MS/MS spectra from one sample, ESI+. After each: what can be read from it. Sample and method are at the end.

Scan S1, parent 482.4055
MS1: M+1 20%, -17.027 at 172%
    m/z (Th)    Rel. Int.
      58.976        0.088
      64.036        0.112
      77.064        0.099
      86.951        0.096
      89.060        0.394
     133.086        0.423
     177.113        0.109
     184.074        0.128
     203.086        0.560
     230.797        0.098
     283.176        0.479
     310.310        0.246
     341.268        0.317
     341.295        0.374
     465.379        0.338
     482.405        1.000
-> Tentative composition C25H56NO7+. RT 279 s. Energy setting: 21.

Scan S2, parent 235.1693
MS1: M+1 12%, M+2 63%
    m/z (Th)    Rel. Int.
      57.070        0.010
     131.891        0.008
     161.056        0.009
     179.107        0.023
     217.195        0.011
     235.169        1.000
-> Ion C15H23O2+, likely [M+H]+ of C15H22O2; structure open. RT 283 s. Energy setting: 21.
Peak formulas, by exact mass: 57.070 C4H9+ (C11H14O2 lost) | 179.107 C11H15O2+ (C4H8 lost) | 235.169 C15H23O2+ (precursor)
Structure candidates for C15H22O2 [M+H]+, most likely first: 3,5-Di-tert-butylsalicylaldehyde, CC(C)(C)c1cc(C=O)c(O)c(C(C)(C)C)c1 0.14 | 3,5-Ditert-butyl-4-hydroxybenzaldehyde, CC(C)(C)c1cc(C=O)cc(C(C)(C)C)c1O 0.04 | something else 0.82

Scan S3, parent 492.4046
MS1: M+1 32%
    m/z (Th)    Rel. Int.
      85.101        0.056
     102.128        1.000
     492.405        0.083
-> Tentatively CCCCCCNC(=O)CCC(C)C1CCC2C3C(O)CC4CC(O)CCC4(C)C3CC(O)C12C (C30H53NO4, [M+H]+). RT 281 s. Energy setting: 21.
Peak formulas, by exact mass: 85.101 C6H13+ | 102.128 C6H16N+ | 492.405 C30H54NO4+ (precursor)
Structure candidates for C30H53NO4 [M+H]+, most likely first: CCCCCCNC(=O)CCC(C)C1CCC2C3C(O)CC4CC(O)CCC4(C)C3CC(O)C12C 0.51 | CCCCCCNC(=O)CCC(C)C1CCC2C3C(O)C(O)C4CC(O)CCC4(C)C3CCC12C (in silico) 0.04 | something else 0.45

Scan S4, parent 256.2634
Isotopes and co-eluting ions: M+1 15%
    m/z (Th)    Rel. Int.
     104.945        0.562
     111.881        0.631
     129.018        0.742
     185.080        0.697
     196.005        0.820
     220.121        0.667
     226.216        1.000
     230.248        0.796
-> The ion is C16H34NO+. Possibly formed in the source. Some main peaks are unassigned, so the spectrum may be mixed. RT 279 s. Energy setting: 21.

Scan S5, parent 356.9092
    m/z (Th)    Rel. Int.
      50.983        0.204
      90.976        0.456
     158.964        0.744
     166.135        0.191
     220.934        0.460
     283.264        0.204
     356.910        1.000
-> Reads as inorganic or metal-containing ion. RT 279 s. Energy setting: 21.

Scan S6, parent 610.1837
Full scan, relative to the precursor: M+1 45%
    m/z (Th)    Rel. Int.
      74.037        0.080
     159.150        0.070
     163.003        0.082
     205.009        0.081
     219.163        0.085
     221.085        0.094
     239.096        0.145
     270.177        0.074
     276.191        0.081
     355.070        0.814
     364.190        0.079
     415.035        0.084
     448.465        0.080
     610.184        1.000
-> Reads as siloxane background ion. This scan alone may not settle the call. RT 278 s. Energy setting: 21.

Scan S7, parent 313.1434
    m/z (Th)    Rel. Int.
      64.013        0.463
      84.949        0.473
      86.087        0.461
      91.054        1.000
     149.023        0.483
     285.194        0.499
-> [M+H]+ of C19H20O4; a weak lead is Benzyl butyl phthalate, CCCCOC(=O)c1ccccc1C(=O)OCc1ccccc1 or something close to it. RT 280 s. Energy setting: 21.

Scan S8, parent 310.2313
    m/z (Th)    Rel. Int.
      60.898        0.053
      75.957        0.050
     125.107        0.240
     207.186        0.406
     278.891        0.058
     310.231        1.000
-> Tentative composition C17H32N3S+. This scan alone may not settle the call. RT 278 s. Energy setting: 21.
Peak formulas, by exact mass: 125.107 C7H13N2+ (C10H19NS lost) | 207.186 C13H23N2+ (C4H9NS lost) | 310.231 C17H32N3S+ (precursor)

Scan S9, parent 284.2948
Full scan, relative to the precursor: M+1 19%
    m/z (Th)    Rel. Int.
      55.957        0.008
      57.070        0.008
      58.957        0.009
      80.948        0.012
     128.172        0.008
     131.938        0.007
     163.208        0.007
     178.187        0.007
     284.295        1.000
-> Tentative composition C18H38NO+. RT 280 s. Energy setting: 21.

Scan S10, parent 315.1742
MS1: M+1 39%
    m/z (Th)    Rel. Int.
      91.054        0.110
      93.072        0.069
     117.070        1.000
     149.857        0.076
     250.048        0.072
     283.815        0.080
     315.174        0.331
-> Tentative composition C23H23O+. This scan alone may not settle the call. RT 280 s. Energy setting: 21.
Peak formulas, by exact mass: 91.054 C7H7+ | 117.070 C9H9+ (C14H14O lost) | 315.174 C23H23O+ (precursor)

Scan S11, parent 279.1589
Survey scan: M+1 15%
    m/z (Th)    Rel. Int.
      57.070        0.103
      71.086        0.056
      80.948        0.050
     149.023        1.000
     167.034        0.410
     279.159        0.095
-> Tentatively MEHP, CCCCC(CC)COC(=O)c1ccccc1C(=O)O (C16H22O4, [M+H]+). Class: Benzene and substituted derivatives. RT 278 s. Energy setting: 21.
Peak formulas, by exact mass: 57.070 C4H9+ | 71.086 C5H11+ | 149.023 C8H5O3+ (C8H18O lost) | 167.034 C8H7O4+ (C8H16 lost) | 279.159 C16H23O4+ (precursor)
Structure candidates for C16H22O4 [M+H]+, most likely first: MEHP, CCCCC(CC)COC(=O)c1ccccc1C(=O)O 0.67 | Octyl hydrogen phthalate, CCCCCCCCOC(=O)c1ccccc1C(=O)O 0.04 | something else 0.29

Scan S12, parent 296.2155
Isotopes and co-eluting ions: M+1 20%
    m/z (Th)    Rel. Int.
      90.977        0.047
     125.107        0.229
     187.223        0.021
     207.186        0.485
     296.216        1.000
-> Candidate ion formulas, none certain: C16H30N3S+ (65% of fragment height). Under C16H30N3S+: peaks explained: 207.186 C13H23N2+, 125.107 C7H13N2+. RT 280 s. Energy setting: 21.

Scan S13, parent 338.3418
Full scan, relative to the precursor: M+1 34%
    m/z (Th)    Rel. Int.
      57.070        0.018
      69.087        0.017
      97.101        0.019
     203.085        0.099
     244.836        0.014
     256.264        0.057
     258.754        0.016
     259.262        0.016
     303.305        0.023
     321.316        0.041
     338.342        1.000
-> The ion is C22H44NO+. RT 280 s. Energy setting: 21.

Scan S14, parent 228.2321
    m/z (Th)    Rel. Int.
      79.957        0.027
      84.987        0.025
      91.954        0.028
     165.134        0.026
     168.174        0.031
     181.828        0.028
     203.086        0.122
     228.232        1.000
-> Tentative composition C14H30NO+. This scan alone may not settle the call. RT 284 s. Energy setting: 21.

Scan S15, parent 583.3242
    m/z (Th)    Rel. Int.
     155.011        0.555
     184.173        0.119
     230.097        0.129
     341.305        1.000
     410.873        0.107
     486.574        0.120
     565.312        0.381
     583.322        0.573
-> Probably LPI 18:0, C27H53O12P, as [M+H-H2O]+. RT 277 s. Energy setting: 21.
Peak formulas, by exact mass: 155.011 C3H8O5P+ | 341.305 C21H41O3+ | 565.312 C27H50O10P+ (H2O lost) | 583.322 C27H52O11P+ (precursor)

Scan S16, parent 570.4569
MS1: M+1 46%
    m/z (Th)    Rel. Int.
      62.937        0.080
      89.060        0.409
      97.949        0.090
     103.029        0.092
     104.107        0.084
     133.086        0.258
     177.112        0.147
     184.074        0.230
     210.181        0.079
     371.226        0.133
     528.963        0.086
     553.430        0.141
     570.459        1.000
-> Neutral losses: NH3 to 553.430. RT 282 s. Energy setting: 21.

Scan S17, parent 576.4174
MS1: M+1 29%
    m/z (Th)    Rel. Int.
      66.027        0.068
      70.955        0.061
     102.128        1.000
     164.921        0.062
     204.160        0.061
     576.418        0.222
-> Candidate ion formulas, none certain: C34H59NO4P+ (50% of fragment height). RT 283 s. Energy setting: 21.

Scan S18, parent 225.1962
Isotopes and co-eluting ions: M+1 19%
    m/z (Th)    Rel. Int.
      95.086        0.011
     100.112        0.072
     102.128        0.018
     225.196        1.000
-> Ion C13H25N2O+, likely [M+H]+ of C13H24N2O; structure open. RT 284 s. Energy setting: 21.
Peak formulas, by exact mass: 95.086 C7H11+ (C6H14N2O lost) | 100.112 C6H14N+ (C7H11NO lost) | 102.128 C6H16N+ (C7H9NO lost) | 225.196 C13H25N2O+ (precursor)
Structure candidates for C13H24N2O [M+H]+, most likely first: Dicyclohexylurea, O=C(NC1CCCCC1)NC1CCCCC1 0.36 | something else 0.64

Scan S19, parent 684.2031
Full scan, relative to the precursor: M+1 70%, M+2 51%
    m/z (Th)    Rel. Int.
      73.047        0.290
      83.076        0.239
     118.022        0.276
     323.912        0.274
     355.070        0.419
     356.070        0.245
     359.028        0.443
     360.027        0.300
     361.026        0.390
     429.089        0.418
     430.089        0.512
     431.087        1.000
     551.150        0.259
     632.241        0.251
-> Reads as siloxane background ion. This scan alone may not settle the call. RT 283 s. Energy setting: 21.

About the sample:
Source: Homo sapiens; human cytomegalovirus
Mass spectrometer: Thermo Orbitrap Exploris 240
Sample: material: cultured primary fibroblast cells; strain: primary human foreskin fibroblasts (HFF); time: 72 hours post infection; method: positive mode, reversed phase C18; treatment: HCMV infection with vehicle (water); sample source: Primary human fibroblast cells (HFF)
Data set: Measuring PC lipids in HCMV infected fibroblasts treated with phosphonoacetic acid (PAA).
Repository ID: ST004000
